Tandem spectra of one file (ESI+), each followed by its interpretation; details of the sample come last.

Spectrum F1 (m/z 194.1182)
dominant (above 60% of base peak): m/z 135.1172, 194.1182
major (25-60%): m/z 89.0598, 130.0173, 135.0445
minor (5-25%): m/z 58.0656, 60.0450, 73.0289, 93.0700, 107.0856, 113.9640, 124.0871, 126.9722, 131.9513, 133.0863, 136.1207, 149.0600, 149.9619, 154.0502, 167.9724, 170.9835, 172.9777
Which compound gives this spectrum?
Best ion formula, uncertain: C11H16NO2+. This scan alone may not settle the call. Estimated probability 0.78. RT = 5.1 min.
Structure candidates, most likely first: (3-carboxyphenyl)methyl-trimethylazanium, C[N+](C)(C)Cc1cccc(C(=O)O)c1 as [M]+ 24% | (4-carboxyphenyl)methyl-trimethylazanium, C[N+](C)(C)Cc1ccc(C(=O)O)cc1 as [M]+ 13% | 1,3-Benzodioxolylbutanamine, CCC(N)Cc1ccc2c(c1)OCO2 as [M+H]+ 5% | something else 58%
Annotated peaks: 194.1182: C11H16NO2+ (precursor) | 149.0600: C9H9O2+ loss of C2H7N | 135.1172: C10H15+ loss of CHNO2 | 135.0445: C8H7O2+ loss of C3H9N | 107.0856: C8H11+ loss of C3H5NO2 | 93.0700: C7H9+ | 73.0289: C3H5O2+ | 60.0450: C2H6NO+ | 58.0656: C3H8N+

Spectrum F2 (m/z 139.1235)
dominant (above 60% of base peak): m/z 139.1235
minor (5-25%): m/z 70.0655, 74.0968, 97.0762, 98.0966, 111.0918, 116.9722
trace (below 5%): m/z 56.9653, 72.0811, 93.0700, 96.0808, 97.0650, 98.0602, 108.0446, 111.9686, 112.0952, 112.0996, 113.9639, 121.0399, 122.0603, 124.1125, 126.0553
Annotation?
Best ion formula, uncertain: C8H15N2+. The call may need more than this one scan. Estimated probability 0.73. RT = 5.1 min.
Annotated peaks: 139.1235: C8H15N2+ (precursor) | 111.0918: C6H11N2+ loss of C2H4 | 98.0966: C6H12N+ loss of C2H3N | 97.0762: C5H9N2+ loss of C3H6 | 96.0808: C6H10N+ loss of C2H5N | 93.0700: C7H9+ loss of CH6N2 | 74.0968: C4H12N+ loss of C4H3N | 72.0811: C4H10N+ loss of C4H5N | 70.0655: C4H8N+ loss of C4H7N

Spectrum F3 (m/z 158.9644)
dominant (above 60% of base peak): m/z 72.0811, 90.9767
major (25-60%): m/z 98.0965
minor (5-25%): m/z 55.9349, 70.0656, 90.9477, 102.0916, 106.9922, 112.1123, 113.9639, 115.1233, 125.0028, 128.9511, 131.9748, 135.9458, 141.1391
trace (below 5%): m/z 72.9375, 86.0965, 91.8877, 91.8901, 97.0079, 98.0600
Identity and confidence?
Formula: undetermined. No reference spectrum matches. RT = 5.2 min

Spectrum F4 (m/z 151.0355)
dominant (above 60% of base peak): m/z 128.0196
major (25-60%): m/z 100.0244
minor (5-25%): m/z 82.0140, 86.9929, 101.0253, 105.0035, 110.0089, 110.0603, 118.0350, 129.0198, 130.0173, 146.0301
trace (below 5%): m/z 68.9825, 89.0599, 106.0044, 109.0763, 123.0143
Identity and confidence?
Reads as magnesium adduct ion (MgC5H7N2O2+). Estimated probability 0.79. RT = 4.7 min

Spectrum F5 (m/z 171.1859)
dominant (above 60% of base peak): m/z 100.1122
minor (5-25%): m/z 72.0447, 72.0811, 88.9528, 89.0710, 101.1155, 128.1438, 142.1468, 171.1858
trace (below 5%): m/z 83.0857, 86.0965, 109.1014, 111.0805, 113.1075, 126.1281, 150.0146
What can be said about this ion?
Likely formula C10H22N2 ([M+H]+, ion C10H23N2+). Estimated probability 0.87. RT = 5.5 min.
Structure candidates for C10H22N2 [M+H]+, most likely first: N,N,N',N'-tetraethylethene-1,2-diamine, CCN(C=CN(CC)CC)CC 17% | something else 83%
Annotated peaks: 171.1858: C10H23N2+ (precursor) | 128.1438: C8H18N+ loss of C2H5N | 113.1075: C6H13N2+ loss of C4H10 | 100.1122: C6H14N+ loss of C4H9N | 86.0965: C5H12N+ loss of C5H11N | 72.0811: C4H10N+ loss of C6H13N

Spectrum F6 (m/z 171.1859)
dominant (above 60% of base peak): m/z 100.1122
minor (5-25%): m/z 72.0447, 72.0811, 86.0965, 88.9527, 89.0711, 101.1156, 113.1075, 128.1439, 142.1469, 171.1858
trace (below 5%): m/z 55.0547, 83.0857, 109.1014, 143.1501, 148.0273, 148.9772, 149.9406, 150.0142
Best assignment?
Likely formula C10H22N2 ([M+H]+, ion C10H23N2+). Estimated probability 0.88. RT = 5.3 min.
Structure candidates for C10H22N2 [M+H]+, most likely first: N,N,N',N'-tetraethylethene-1,2-diamine, CCN(C=CN(CC)CC)CC 17% | something else 83%
Annotated peaks: 171.1858: C10H23N2+ (precursor) | 128.1439: C8H18N+ loss of C2H5N | 113.1075: C6H13N2+ loss of C4H10 | 100.1122: C6H14N+ loss of C4H9N | 86.0965: C5H12N+ loss of C5H11N | 72.0811: C4H10N+ loss of C6H13N

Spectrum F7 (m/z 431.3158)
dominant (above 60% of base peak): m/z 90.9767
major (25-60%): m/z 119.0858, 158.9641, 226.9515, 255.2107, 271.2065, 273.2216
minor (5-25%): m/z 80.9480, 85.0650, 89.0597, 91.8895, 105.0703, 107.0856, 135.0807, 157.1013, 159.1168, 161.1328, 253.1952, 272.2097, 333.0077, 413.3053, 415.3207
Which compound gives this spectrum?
Likely formula C27H42O4 ([M+H]+, ion C27H43O4+). This scan alone may not settle the call. Estimated probability 0.90. RT = 5.3 min.
Annotated peaks: 413.3053: C27H41O3+ loss of H2O | 273.2216: C19H29O+ | 271.2065: C19H27O+ | 255.2107: C19H27+ | 253.1952: C19H25+ | 161.1328: C12H17+ | 159.1168: C12H15+ | 157.1013: C12H13+ | 135.0807: C9H11O+ | 119.0858: C9H11+ | 107.0856: C8H11+ | 105.0703: C8H9+ | 85.0650: C5H9O+

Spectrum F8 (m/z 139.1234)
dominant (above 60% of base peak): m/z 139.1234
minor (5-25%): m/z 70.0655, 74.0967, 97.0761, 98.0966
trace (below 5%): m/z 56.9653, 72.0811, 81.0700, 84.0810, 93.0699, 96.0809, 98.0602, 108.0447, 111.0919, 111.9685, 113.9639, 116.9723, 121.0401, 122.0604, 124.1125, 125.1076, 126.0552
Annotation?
Best ion formula, uncertain: C8H15N2+. This scan alone may not settle the call. Estimated probability 0.86. RT = 4.9 min.
Annotated peaks: 139.1234: C8H15N2+ (precursor) | 125.1076: C7H13N2+ loss of CH2 | 111.0919: C6H11N2+ loss of C2H4 | 98.0966: C6H12N+ loss of C2H3N | 97.0761: C5H9N2+ loss of C3H6 | 96.0809: C6H10N+ loss of C2H5N | 93.0699: C7H9+ loss of CH6N2 | 84.0810: C5H10N+ loss of C3H5N | 81.0700: C6H9+ loss of C2H6N2 | 74.0967: C4H12N+ loss of C4H3N | 72.0811: C4H10N+ loss of C4H5N | 70.0655: C4H8N+ loss of C4H7N

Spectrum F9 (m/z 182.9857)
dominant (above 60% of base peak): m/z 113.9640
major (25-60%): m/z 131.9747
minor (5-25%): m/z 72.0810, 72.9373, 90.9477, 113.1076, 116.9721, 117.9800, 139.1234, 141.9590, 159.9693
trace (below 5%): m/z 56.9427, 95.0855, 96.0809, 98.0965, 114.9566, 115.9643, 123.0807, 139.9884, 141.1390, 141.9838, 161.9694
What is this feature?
Reads as inorganic or metal-containing ion. Estimated probability 0.80. RT = 5.5 min

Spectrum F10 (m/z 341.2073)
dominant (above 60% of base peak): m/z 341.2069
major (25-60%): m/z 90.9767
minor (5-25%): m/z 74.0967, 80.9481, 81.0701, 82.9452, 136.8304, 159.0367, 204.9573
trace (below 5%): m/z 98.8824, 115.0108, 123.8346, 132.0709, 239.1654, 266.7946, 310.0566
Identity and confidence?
Small ions: 81.0701 C6H9+, 74.0967 C4H12N+. Formula: undetermined. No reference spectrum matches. RT = 5.2 min

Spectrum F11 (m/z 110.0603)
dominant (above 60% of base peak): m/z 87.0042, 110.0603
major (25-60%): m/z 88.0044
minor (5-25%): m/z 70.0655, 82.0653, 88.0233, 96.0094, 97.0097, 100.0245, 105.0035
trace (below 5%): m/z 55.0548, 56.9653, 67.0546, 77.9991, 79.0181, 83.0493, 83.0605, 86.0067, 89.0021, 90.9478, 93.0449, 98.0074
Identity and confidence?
Best ion formula, uncertain: C6H8NO+. The call may need more than this one scan. Some main peaks are unassigned, so the spectrum may be mixed. RT = 4.8 min

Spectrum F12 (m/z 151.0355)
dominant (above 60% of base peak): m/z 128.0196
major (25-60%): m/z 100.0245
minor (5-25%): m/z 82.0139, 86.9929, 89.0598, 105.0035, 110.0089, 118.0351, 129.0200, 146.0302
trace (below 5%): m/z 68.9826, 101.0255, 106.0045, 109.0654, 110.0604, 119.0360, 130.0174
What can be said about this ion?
Reads as magnesium adduct ion (MgC5H7N2O2+). Estimated probability 0.79. RT = 5.1 min

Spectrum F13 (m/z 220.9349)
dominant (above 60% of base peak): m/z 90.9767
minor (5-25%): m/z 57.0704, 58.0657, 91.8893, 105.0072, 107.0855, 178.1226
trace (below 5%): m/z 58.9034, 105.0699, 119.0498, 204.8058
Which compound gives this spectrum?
Formula: undetermined. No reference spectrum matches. RT = 5.4 min

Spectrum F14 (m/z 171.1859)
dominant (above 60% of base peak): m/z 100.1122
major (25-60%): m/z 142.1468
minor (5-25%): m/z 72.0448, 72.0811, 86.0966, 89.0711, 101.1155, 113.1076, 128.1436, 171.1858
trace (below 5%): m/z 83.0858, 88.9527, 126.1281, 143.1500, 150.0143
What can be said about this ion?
Likely formula C10H22N2 ([M+H]+, ion C10H23N2+). Estimated probability 0.88. RT = 4.9 min.
Structure candidates for C10H22N2 [M+H]+, most likely first: N,N,N',N'-tetraethylethene-1,2-diamine, CCN(C=CN(CC)CC)CC 17% | something else 83%
Annotated peaks: 171.1858: C10H23N2+ (precursor) | 128.1436: C8H18N+ loss of C2H5N | 113.1076: C6H13N2+ loss of C4H10 | 100.1122: C6H14N+ loss of C4H9N | 86.0966: C5H12N+ loss of C5H11N | 72.0811: C4H10N+ loss of C6H13N

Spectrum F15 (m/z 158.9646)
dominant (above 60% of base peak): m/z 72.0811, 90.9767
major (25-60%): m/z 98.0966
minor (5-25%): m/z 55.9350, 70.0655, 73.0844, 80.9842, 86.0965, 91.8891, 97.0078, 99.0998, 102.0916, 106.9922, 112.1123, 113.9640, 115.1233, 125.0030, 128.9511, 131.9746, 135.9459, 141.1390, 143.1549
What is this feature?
Formula: undetermined. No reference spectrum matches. RT = 5.1 min

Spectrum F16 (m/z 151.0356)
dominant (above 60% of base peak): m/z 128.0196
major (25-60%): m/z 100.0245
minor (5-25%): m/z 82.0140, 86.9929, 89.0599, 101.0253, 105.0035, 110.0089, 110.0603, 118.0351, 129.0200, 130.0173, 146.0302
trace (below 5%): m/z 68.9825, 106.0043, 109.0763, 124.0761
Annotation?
Reads as magnesium adduct ion (MgC5H7N2O2+). Estimated probability 0.79. RT = 5.4 min

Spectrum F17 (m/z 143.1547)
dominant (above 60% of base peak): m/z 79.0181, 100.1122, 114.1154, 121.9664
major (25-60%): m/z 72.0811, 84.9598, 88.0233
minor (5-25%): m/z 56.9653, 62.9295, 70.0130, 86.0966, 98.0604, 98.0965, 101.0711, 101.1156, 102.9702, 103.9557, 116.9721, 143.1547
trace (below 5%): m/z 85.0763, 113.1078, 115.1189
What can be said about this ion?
The ion is C8H19N2+. Some main peaks are unassigned, so the spectrum may be mixed. RT = 5.2 min

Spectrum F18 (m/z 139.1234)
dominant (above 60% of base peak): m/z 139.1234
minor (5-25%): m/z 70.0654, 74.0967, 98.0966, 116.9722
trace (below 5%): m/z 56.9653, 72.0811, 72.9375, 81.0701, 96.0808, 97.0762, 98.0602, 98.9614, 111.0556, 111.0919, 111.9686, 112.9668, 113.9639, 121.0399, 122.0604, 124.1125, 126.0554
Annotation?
Best ion formula, uncertain: C8H15N2+. The call may need more than this one scan. Estimated probability 0.73. RT = 5.4 min.
Annotated peaks: 139.1234: C8H15N2+ (precursor) | 111.0919: C6H11N2+ loss of C2H4 | 98.0966: C6H12N+ loss of C2H3N | 97.0762: C5H9N2+ loss of C3H6 | 96.0808: C6H10N+ loss of C2H5N | 81.0701: C6H9+ loss of C2H6N2 | 74.0967: C4H12N+ loss of C4H3N | 72.0811: C4H10N+ loss of C4H5N | 70.0654: C4H8N+ loss of C4H7N

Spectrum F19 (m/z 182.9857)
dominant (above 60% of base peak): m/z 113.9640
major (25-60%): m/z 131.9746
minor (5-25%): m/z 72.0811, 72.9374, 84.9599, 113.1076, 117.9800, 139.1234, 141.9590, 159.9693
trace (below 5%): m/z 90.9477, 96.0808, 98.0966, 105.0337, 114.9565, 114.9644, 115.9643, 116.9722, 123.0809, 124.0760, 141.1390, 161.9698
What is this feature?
Reads as inorganic or metal-containing ion. Estimated probability 0.80. RT = 5.0 min

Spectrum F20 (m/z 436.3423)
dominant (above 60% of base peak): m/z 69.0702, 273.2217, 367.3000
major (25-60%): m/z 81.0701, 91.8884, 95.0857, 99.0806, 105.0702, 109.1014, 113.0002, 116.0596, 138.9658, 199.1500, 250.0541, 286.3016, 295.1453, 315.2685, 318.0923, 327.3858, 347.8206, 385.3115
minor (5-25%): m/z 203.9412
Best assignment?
The ion is C26H46NO4+. RT = 5.0 min

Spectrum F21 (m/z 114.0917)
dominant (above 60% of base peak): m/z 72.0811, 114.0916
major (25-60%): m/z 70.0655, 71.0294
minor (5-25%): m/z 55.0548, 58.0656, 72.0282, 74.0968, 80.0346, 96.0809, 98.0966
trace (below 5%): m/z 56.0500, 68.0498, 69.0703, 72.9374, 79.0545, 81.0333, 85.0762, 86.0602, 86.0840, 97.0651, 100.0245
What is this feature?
Likely formula C6H11NO ([M+H]+, ion C6H12NO+). Estimated probability 0.87. RT = 5.2 min.
Structure candidates for C6H11NO [M+H]+, most likely first: 3-iminohexan-2-one, CCCC(=N)C(C)=O 8% | 2-Acetylpyrrolidine, CC(=O)C1CCCN1 5% | 5-iminohexan-2-one, CC(=N)CCC(C)=O 3% | something else 84%
Annotated peaks: 114.0916: C6H12NO+ (precursor) | 96.0809: C6H10N+ loss of H2O | 79.0545: C6H7+ loss of H2O + NH3 | 72.0811: C4H10N+ loss of C2H2O | 70.0655: C4H8N+ loss of C2H4O | 58.0656: C3H8N+ loss of C3H4O | 55.0548: C4H7+ loss of C2H5NO

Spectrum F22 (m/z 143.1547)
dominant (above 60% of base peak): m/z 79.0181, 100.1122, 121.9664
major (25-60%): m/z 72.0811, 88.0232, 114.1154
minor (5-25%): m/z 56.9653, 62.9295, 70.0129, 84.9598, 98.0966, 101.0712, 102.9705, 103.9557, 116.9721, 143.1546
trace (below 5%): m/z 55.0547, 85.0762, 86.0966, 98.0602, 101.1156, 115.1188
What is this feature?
Likely formula C8H18N2 ([M+H]+, ion C8H19N2+). Some main peaks are unassigned, so the spectrum may be mixed. RT = 5.4 min

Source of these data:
Species: Homo sapiens
MS platform: Q Exactive
Preparation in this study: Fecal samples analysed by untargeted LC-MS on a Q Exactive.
Clinical group: inflammatory bowel disease
Material: feces
Project: IBD Stool Samples Metabolomics
Repository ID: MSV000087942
